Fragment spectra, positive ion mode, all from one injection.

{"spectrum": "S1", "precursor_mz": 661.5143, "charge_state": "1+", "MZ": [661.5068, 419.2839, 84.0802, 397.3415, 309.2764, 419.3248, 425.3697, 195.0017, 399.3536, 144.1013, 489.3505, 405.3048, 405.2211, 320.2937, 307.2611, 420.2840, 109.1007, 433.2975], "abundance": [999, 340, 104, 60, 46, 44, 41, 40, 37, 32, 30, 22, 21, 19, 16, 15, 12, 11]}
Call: Low-mass fragments fit 144.1013 C7H14NO2+, 84.0802 C5H10N+. Observed at 821 s.

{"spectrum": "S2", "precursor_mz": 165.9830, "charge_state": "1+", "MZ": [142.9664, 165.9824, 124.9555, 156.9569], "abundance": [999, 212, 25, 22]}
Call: Reads as inorganic or metal-containing ion. (p = 0.80). Observed at 842 s.

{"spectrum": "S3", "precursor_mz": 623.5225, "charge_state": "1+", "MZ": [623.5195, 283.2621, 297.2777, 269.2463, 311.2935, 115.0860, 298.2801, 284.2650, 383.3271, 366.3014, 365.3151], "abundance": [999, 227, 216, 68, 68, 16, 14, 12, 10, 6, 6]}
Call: Tentative composition C36H72NaO6+. Another ion of the same compound would help confirm this. (p = 0.61). Observed at 783 s.
Annotated peaks: 623.5195: precursor | 311.2935: C20H39O2+ | 297.2777: C19H37O2+ | 283.2621: C18H35O2+ | 269.2463: C17H33O2+

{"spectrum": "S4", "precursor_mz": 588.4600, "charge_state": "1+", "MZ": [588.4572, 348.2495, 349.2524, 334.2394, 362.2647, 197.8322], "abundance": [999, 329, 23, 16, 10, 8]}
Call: Tentatively CCCCCC=CCCCCCCCC(=O)OC(CCCCCCCC)CCCCCCCC(=O)NCC(=O)O or a related isomer (C34H63NO5, [M+Na]+). Class: Carboxylic acids and derivatives. (p = 0.51). Observed at 791 s.
Annotated peaks: 588.4572: precursor | 348.2495: C19H35NNaO3+
Chance of each structure for C34H63NO5 [M+Na]+: 19% CC(C)CCCCCCCC=CCCC(=O)OC(CCCCCCCCCCCC(C)C)CC(=O)NCC(=O)O | 18% CCCCCC=CCCCCCCCC(=O)OC(CCCCCCCC)CCCCCCCC(=O)NCC(=O)O | 3% CCCCCC=CCCCCCCCC(=O)OC(CCCCCCCCC)CCCCCCC(=O)NCC(=O)O (in silico) | 60% none of these

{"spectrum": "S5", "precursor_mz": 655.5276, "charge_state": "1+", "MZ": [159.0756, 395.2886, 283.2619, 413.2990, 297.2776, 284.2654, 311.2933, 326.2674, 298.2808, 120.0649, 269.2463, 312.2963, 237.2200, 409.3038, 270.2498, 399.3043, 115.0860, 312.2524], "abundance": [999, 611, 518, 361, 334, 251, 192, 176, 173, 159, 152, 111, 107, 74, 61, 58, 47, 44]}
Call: Tentatively CC(C)CCCCCCCCCCCC(=O)OC(CCCCCCCCCCCC(C)C)CC(=O)NCC(=O)NC(CO)C(=O)O or a related isomer (C37H70N2O7, [M+H]+). Class: Carboxylic acids and derivatives. (p = 0.50). Observed at 776 s.
Annotated peaks: 413.2990: C22H41N2O5+ | 409.3038: C23H41N2O4+ | 395.2886: C22H39N2O4+ | 326.2674: C19H36NO3+ | 312.2524: C18H34NO3+ | 311.2933: C20H39O2+ | 297.2776: C19H37O2+ | 283.2619: C18H35O2+ | 269.2463: C17H33O2+ | 237.2200: C16H29O+ | 159.0756: C6H11N2O3+ | 120.0649: C4H10NO3+ | 115.0860: C5H11N2O+

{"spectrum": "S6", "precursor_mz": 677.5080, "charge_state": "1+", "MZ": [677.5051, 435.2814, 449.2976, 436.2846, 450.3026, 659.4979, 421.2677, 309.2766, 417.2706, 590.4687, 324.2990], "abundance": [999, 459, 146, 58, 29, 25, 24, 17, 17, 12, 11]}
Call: Tentatively CC(C)CCCCCCCCCCCC(=O)OC(CCCCCCCCCCCC(C)C)CC(=O)NCC(=O)NC(CO)C(=O)O or a related isomer (C37H70N2O7, [M+Na]+). (p = 0.51). Observed at 785 s.
Annotated peaks: 677.5051: precursor | 449.2976: C23H42N2NaO5+ | 435.2814: C22H40N2NaO5+
Chance of each structure for C37H70N2O7 [M+Na]+: 35% CC(C)CCCCCCCCCCCC(=O)OC(CCCCCCCCCCCC(C)C)CC(=O)NCC(=O)NC(CO)C(=O)O | 6% NAGlySer 15:0/17:0, CCCCCCCCCCCCCCC(=O)OC(CCCCCCCC)CCCCCCCC(=O)NCC(=O)NC(CO)C(=O)O | 59% none of these

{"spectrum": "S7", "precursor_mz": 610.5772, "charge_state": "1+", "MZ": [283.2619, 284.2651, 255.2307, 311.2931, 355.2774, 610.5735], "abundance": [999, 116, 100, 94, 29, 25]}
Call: Tentative composition C38H76NO4+. (p = 0.82). Observed at 766 s.
Annotated peaks: 610.5735: precursor | 311.2931: C20H39O2+ | 283.2619: C18H35O2+ | 255.2307: C16H31O2+
Chance of each structure for C38H76NO4 [M]+: 36% bis(2-hexadecanoyloxyethyl)-dimethylazanium, CCCCCCCCCCCCCCCC(=O)OCC[N+](C)(C)CCOC(=O)CCCCCCCCCCCCCCC | 64% none of these

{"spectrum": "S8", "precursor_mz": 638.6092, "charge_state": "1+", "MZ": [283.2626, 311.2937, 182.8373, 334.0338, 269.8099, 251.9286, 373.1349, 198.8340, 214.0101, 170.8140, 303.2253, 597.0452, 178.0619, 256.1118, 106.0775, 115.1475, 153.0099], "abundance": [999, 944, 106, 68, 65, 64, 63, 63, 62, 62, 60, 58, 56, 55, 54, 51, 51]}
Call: Tentative composition C40H80NO4+. A better scan would help confirm this. (p = 0.85). Observed at 824 s.
Annotated peaks: 311.2937: C20H39O2+ | 283.2626: C18H35O2+ | 115.1475: C8H19+

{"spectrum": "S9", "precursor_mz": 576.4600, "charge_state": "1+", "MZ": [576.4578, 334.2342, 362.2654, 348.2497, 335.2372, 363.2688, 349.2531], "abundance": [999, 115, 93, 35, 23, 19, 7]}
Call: Likely NAGly 15:0/16:0, CCCCCCCCCCCCCCC(=O)OC(CCCCCCCC)CCCCCCC(=O)NCC(=O)O or a close isomer (C33H63NO5, [M+Na]+). Class: Carboxylic acids and derivatives. (p = 0.85). Observed at 790 s.
Annotated peaks: 576.4578: precursor | 362.2654: C20H37NNaO3+ | 348.2497: C19H35NNaO3+ | 334.2342: C18H33NNaO3+
Chance of each structure for C33H63NO5 [M+Na]+: 29% Topostin B-553, CCCCCCCCCCCCCC(CC(=O)NCC(=O)O)OC(=O)CCCCCCCCCCCC(C)C | 26% NAGly 15:0/16:0, CCCCCCCCCCCCCCC(=O)OC(CCCCCCCC)CCCCCCC(=O)NCC(=O)O | 8% CC(C)CCCCCCCCCCCC(=O)OC(CCCCCCCCCCC(C)C)CC(=O)NCC(=O)O | 5% CC(C)CCCCCCCCCCCC(CC(=O)NCC(=O)O)OC(=O)CCCCCCCCCCC(C)C | 32% none of these

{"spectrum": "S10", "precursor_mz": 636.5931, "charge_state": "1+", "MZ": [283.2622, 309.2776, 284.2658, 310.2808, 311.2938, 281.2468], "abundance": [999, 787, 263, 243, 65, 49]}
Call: C40H78NO4+; most likely C40H78NO4 as [M]+. No structure assigned. Class: Fatty Acyls. (p = 0.87). Observed at 770 s.
Annotated peaks: 311.2938: C20H39O2+ | 309.2776: C20H37O2+ | 283.2622: C18H35O2+ | 281.2468: C18H33O2+
Chance of each structure for C40H78NO4 [M]+: 21% CCCCCCCCC=CCCCCCCCC(=O)OCC[N+](C)(C)CCOC(=O)CCCCCCCCCCCCCCC (in silico) | 79% none of these

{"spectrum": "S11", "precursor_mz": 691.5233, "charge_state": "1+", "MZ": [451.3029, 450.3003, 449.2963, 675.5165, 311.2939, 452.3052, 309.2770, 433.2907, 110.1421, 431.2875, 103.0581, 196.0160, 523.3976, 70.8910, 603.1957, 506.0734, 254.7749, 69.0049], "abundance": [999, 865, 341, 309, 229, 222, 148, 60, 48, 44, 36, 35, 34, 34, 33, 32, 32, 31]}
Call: C38H72N2NaO7+; most likely C38H72N2O7 as [M+Na]+. No structure assigned. A better scan would help confirm this. (p = 0.86). Observed at 795 s.
Annotated peaks: 451.3029: C26H43O6+ | 449.2963: C23H42N2NaO5+ | 433.2907: C24H42NaO5+ | 311.2939: C20H39O2+ | 309.2770: C20H37O2+
Chance of each structure for C38H72N2O7 [M+Na]+: 8% CC(C)CCCCCCCCCCCC(=O)OC(CCCCCCCCCCCC(C)C)CC(=O)NCCC(=O)NC(CO)C(=O)O | 8% COC(=O)C(CO)NC(=O)CNC(=O)CC(CCCCCCCCCCCC(C)C)OC(=O)CCCCCCCCCCCC(C)C (in silico) | 3% CC(C)CCCCCCCCCCCC(=O)OC(CCCCCCCCCCCC(C)C)CC(=O)NCC(=O)NC(C(=O)O)C(C)O | 81% none of these

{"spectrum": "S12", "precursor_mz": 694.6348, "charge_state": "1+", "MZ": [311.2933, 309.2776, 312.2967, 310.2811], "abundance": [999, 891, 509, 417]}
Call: Tentative composition C43H84NO5+. (p = 0.59). Observed at 823 s.
Annotated peaks: 311.2933: C20H39O2+ | 309.2776: C20H37O2+
Chance of each structure for C43H84NO5 [M]+: 48% CCCCCCCCC=CCCCCCCCC(=O)OCC[N+](C)(CCO)CCOC(=O)CCCCCCCCCCCCCCCCC | 52% none of these

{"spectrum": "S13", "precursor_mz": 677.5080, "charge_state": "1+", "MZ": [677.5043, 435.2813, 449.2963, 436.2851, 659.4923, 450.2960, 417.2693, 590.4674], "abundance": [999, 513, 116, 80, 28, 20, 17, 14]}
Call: Tentatively CC(C)CCCCCCCCCCCC(=O)OC(CCCCCCCCCCCC(C)C)CC(=O)NCC(=O)NC(CO)C(=O)O or a related isomer (C37H70N2O7, [M+Na]+). (p = 0.51). Observed at 778 s.
Annotated peaks: 677.5043: precursor | 659.4923: C37H68N2NaO6+ | 449.2963: C23H42N2NaO5+ | 435.2813: C22H40N2NaO5+
Chance of each structure for C37H70N2O7 [M+Na]+: 35% CC(C)CCCCCCCCCCCC(=O)OC(CCCCCCCCCCCC(C)C)CC(=O)NCC(=O)NC(CO)C(=O)O | 6% NAGlySer 15:0/17:0, CCCCCCCCCCCCCCC(=O)OC(CCCCCCCC)CCCCCCCC(=O)NCC(=O)NC(CO)C(=O)O | 59% none of these

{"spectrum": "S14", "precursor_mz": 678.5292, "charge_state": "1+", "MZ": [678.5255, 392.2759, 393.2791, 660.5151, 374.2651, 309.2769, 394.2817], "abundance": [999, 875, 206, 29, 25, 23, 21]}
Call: C38H73NNaO7+; most likely C38H73NO7 as [M+Na]+. No structure assigned. (p = 0.77). Observed at 808 s.
Annotated peaks: 678.5255: precursor | 392.2759: C21H39NNaO4+

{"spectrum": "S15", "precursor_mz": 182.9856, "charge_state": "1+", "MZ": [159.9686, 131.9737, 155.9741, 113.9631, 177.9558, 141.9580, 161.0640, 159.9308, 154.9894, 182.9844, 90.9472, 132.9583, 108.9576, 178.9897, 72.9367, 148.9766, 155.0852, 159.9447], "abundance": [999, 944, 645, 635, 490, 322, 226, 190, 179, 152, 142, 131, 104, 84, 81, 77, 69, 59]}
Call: Reads as inorganic or metal-containing ion. (p = 0.80). Observed at 839 s.

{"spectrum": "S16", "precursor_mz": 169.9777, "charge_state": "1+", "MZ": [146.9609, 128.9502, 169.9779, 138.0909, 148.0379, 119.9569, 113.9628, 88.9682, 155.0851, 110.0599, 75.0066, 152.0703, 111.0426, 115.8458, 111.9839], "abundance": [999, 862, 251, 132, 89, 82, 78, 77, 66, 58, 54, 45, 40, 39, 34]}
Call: Reads as inorganic or metal-containing ion. A better scan would help confirm this. (p = 0.78). Observed at 839 s.

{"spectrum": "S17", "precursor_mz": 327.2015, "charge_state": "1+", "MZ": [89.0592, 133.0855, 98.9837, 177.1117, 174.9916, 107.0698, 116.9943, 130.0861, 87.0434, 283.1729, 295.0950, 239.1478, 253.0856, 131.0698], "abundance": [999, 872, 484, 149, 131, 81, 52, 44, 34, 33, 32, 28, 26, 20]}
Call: Likely heptaethylene glycol, OCCOCCOCCOCCOCCOCCOCCO or a close isomer (C14H30O8, [M+H]+). (p = 0.80). Observed at 846 s.
Annotated peaks: 177.1117: C8H17O4+ | 133.0855: C6H13O3+ | 107.0698: C4H11O3+ | 89.0592: C4H9O2+
Chance of each structure for C14H30O8 [M+H]+: 47% heptaethylene glycol, OCCOCCOCCOCCOCCOCCOCCO | 53% none of these

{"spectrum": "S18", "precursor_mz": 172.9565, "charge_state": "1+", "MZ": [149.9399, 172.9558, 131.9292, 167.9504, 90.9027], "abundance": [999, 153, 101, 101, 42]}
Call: Reads as inorganic or metal-containing ion. (p = 0.80). Observed at 843 s.

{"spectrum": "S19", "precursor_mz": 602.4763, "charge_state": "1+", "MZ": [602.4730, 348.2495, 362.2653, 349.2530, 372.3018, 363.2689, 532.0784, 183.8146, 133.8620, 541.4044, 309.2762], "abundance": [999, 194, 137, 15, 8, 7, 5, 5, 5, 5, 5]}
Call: Tentatively COC(=O)CNC(=O)CC(CCCCCCCCCCCC(C)C)OC(=O)CCC=CCCCCCCCC(C)C or a related isomer (C35H65NO5, [M+Na]+). Class: Carboxylic acids and derivatives. (p = 0.51). Observed at 825 s.
Annotated peaks: 602.4730: precursor | 362.2653: C20H37NNaO3+ | 348.2495: C19H35NNaO3+
Chance of each structure for C35H65NO5 [M+Na]+: 18% 2-[9-[(Z)-hexadec-9-enoyl]oxyheptadecanoylamino]acetic acid, CCCCCCC=CCCCCCCCC(=O)OC(CCCCCCCC)CCCCCCCC(=O)NCC(=O)O | 7% COC(=O)CNC(=O)CC(CCCCCCCCCCCC(C)C)OC(=O)CCC=CCCCCCCCC(C)C | 4% CC(C)CCCCCCCCC=CCCC(=O)OC(CCCCCCCCCCCC(C)C)CC(=O)NCC(=O)O (in silico) | 71% none of these

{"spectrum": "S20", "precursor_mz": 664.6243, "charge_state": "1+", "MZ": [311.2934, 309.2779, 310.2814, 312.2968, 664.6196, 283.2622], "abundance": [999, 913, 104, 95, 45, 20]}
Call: Tentative composition C42H82NO4+. A better scan would help confirm this. (p = 0.77). Observed at 801 s.
Annotated peaks: 664.6196: precursor | 311.2934: C20H39O2+ | 309.2779: C20H37O2+

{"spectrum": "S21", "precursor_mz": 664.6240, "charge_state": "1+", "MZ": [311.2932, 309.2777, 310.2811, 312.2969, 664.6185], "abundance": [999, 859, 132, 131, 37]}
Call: Tentative composition C42H82NO4+. A better scan would help confirm this. (p = 0.77). Observed at 814 s.
Annotated peaks: 664.6185: precursor | 311.2932: C20H39O2+ | 309.2777: C20H37O2+

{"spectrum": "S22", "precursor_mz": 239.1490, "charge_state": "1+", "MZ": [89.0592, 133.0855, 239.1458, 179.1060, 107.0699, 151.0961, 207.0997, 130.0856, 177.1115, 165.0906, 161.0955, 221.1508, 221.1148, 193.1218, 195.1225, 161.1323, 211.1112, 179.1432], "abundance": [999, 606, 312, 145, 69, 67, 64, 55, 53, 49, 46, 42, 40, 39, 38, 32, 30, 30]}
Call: Likely pentaethylene glycol, OCCOCCOCCOCCOCCO or a close isomer (C10H22O6, [M+H]+). Class: Organooxygen compounds. (p = 0.78). Observed at 846 s.
Annotated peaks: 239.1458: precursor | 177.1115: C8H17O4+ | 151.0961: C6H15O4+ | 133.0855: C6H13O3+ | 107.0699: C4H11O3+ | 89.0592: C4H9O2+
Chance of each structure for C10H22O6 [M+H]+: 43% pentaethylene glycol, OCCOCCOCCOCCOCCO | 57% none of these

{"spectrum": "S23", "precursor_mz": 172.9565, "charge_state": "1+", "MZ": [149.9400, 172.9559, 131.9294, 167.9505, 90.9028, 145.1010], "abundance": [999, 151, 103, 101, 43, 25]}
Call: Reads as inorganic or metal-containing ion. (p = 0.80). Observed at 847 s.

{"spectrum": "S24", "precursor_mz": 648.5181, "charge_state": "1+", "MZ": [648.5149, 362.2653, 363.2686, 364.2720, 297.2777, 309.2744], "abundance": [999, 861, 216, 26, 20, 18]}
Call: Tentative composition C37H71NNaO6+. (p = 0.52). Observed at 831 s.
Annotated peaks: 648.5149: precursor | 362.2653: C20H37NNaO3+

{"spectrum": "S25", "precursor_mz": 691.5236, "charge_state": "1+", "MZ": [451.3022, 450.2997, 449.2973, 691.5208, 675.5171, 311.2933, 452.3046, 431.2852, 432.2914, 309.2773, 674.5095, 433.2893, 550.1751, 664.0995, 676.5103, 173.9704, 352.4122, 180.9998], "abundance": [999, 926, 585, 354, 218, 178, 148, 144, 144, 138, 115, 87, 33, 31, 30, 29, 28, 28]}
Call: C38H72N2NaO7+; most likely C38H72N2O7 as [M+Na]+. No structure assigned. A better scan would help confirm this. (p = 0.86). Observed at 797 s.
Annotated peaks: 691.5208: precursor | 449.2973: C23H42N2NaO5+ | 432.2914: C20H43NNaO7+ | 431.2852: C23H40N2NaO4+ | 311.2933: C20H39O2+ | 309.2773: C20H37O2+
Chance of each structure for C38H72N2O7 [M+Na]+: 8% CC(C)CCCCCCCCCCCC(=O)OC(CCCCCCCCCCCC(C)C)CC(=O)NCCC(=O)NC(CO)C(=O)O | 8% COC(=O)C(CO)NC(=O)CNC(=O)CC(CCCCCCCCCCCC(C)C)OC(=O)CCCCCCCCCCCC(C)C (in silico) | 3% CC(C)CCCCCCCCCCCC(=O)OC(CCCCCCCCCCCC(C)C)CC(=O)NCC(=O)NC(C(=O)O)C(C)O | 81% none of these

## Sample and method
Source given for the study: environmental samples
Acquired on: LTQ Orbitrap Elite
Study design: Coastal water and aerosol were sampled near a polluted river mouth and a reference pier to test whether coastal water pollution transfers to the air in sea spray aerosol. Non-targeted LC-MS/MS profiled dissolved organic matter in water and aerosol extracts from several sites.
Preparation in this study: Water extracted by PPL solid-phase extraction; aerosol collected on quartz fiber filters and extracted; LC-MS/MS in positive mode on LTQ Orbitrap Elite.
Site: Tijuana River
Setting: river water (Tijuana River)
Material: seawater or river water
Extract: PPL solid-phase extraction
Method: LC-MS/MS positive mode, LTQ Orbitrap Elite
Latitude and longitude as deposited: 32.55 N, 117.08 W
Study: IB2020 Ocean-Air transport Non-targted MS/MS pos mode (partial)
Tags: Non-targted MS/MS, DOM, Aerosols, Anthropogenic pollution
